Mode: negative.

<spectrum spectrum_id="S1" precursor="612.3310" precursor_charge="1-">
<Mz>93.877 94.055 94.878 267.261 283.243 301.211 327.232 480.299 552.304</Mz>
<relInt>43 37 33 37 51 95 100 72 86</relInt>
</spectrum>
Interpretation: Ion formula probably C31H51NO9P-. This scan alone may not settle the call. RT 306 s. CE 25.

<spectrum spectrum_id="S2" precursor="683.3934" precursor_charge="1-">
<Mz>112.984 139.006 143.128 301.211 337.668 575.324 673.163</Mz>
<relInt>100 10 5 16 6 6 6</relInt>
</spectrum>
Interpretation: Ion formula probably C33H60N2NaO9S-. Another ion of the same compound would help confirm this. RT 308 s. CE 25.

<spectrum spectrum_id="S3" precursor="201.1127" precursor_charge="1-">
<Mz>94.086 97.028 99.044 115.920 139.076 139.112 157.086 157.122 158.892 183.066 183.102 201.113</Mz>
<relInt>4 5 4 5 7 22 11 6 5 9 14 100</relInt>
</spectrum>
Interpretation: Ion formula probably C10H17O4-. (p = 0.69) The spectrum may be mixed. RT 308 s. CE 25.
Assigned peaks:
  139.076 C8H11O2- (C2H6O2 lost)
  139.112 C9H15O- (CH2O3 lost)
  157.086 C8H13O3- (C2H4O lost)
  157.122 C9H17O2- (CO2 lost)
  183.102 C10H15O3- (H2O lost)
  201.113 C10H17O4- (precursor)

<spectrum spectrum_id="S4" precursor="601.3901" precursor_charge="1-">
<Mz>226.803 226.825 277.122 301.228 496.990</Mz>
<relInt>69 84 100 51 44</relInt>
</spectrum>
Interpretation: Ion formula probably C39H53O5-. Much of the strong signal is not assigned to this ion. RT 311 s. CE 25.

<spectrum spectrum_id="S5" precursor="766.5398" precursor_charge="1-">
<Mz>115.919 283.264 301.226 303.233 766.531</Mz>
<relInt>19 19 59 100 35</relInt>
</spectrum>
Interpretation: Ion C43H77NO8P-, likely [M-H]- of C43H78NO8P; structure open. Class: Glycerophospholipids. (p = 0.90). RT 324 s. CE 25.
Assigned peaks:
  283.264 C18H35O2-
  303.233 C20H31O2-
  766.531 C43H77NO8P- (precursor)

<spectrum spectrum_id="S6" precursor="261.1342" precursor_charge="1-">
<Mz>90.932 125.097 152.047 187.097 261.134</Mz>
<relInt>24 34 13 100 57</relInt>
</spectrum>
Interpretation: Ion formula probably C12H21O6-. (p = 0.85) The spectrum may be mixed. RT 322 s. CE 25.
Assigned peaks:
  125.097 C8H13O-
  187.097 C9H15O4- (C3H6O2 lost)
  261.134 C12H21O6- (precursor)

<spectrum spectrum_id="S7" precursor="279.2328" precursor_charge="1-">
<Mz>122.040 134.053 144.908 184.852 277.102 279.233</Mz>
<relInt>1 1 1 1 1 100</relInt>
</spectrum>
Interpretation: Ion formula probably C18H31O2-. Another ion of the same compound would help confirm this. RT 302 s. CE 25.

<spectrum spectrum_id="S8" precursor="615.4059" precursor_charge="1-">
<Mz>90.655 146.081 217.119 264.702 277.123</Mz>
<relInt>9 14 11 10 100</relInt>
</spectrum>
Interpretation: Ion formula probably C32H59N2O7S-. (p = 0.84). RT 309 s. CE 25.
Assigned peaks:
  217.119 C9H17N2O4-

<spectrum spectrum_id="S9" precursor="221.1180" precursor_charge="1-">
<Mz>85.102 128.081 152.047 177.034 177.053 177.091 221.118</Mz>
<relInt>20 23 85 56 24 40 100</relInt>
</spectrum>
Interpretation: Ion formula probably C13H17O3-. (p = 0.89) The spectrum may be mixed. RT 305 s. CE 25.
Assigned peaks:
  85.102 C6H13-
  152.047 C8H8O3-•
  177.091 C11H13O2- (C2H4O lost)
  221.118 C13H17O3- (precursor)

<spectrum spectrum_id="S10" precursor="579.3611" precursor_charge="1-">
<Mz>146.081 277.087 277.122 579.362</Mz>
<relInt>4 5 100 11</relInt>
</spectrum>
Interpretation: Ion C29H56ClN2O5S-, likely [M+Cl]- of C29H56N2O5S; structure open. (p = 0.87). RT 302 s. CE 25.
Candidates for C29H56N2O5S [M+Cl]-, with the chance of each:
  22% CCCCCCCCCCCCCCCCCC(=O)SCCNC(=O)CCNC(=O)C(O)C(C)(C)CO (in silico)
  78% not listed
Assigned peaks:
  146.081 C6H12NO3-
  579.362 C29H56ClN2O5S- (precursor)

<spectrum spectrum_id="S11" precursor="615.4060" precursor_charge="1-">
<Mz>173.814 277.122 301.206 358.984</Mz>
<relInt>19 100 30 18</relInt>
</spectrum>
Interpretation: Ion formula probably C40H55O5-. (p = 0.51). RT 316 s. CE 25.
Assigned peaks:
  277.122 C19H17O2-

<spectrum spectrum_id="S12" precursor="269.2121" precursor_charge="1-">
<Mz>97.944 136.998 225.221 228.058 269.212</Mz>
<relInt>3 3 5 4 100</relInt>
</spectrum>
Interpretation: Ion formula probably C16H29O3-. RT 305 s. CE 25.

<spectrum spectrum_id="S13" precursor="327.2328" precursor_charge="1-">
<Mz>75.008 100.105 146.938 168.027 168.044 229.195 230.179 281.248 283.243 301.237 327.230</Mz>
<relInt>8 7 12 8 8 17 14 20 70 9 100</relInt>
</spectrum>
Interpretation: Formula candidates: C22H31O2- (score 0.30, explains 22%). Neutral losses: CO2 to 283.243. RT 304 s. CE 25.

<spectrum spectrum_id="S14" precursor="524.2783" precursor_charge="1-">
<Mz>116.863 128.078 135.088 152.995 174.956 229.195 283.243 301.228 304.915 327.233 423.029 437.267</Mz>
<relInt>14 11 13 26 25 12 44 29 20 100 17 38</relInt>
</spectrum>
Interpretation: Ion C27H43NO7P-, likely [M-H]- of C27H44NO7P; structure open. Class: Glycerophospholipids. This scan alone may not settle the call. (p = 0.90). RT 313 s. CE 25.
Assigned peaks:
  152.995 C3H6O5P-
  229.195 C17H25-
  283.243 C21H31-
  327.233 C22H31O2-

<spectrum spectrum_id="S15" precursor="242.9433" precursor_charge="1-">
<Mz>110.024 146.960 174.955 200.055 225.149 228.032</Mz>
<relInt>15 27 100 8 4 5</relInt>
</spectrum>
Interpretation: Likely inorganic or metal-containing ion. This scan alone may not settle the call. (p = 0.78) The spectrum may be mixed. RT 319 s. CE 25.

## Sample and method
Organism or sample type: Mus musculus
Mass spectrometer: Thermo Q Exactive Plus Orbitrap
Study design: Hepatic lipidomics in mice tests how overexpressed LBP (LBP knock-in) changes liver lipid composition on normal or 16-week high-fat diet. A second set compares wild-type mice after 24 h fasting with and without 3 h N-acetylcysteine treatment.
Method: negative mode, reversed phase C18
Material: liver
Treatment: 24 h fasting, no NAC
Genotype: wild type
Run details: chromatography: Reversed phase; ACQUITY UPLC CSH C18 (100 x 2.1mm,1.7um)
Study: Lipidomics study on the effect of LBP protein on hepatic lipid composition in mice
